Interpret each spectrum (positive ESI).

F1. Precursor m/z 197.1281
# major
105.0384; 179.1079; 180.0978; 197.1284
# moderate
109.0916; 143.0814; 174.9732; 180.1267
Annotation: Ion formula C10H17N2O2+; adduct and structure open. This scan alone may not settle the call. Elutes at 87 s.

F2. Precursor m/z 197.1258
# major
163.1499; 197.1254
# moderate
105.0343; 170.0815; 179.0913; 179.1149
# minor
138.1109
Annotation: Mass differences fit H2O to 179.1149. Elutes at 89 s.

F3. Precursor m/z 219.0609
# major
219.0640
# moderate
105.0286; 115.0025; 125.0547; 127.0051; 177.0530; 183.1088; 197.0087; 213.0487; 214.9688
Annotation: Ion formula C10H12NaO4+; adduct and structure open. Another ion of the same compound would help confirm this. Elutes at 133 s.

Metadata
Sample origin: Homo sapiens
Acquired on: maXis
Preparation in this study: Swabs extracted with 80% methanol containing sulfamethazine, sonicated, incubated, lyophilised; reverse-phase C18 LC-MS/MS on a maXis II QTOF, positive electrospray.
Run details: treatment: decomposition of donor body outdoors; clinical group: deceased; material: skin swab; method: reverse phase C18, positive ESI, maXis II; extract: 80% methanol
Study: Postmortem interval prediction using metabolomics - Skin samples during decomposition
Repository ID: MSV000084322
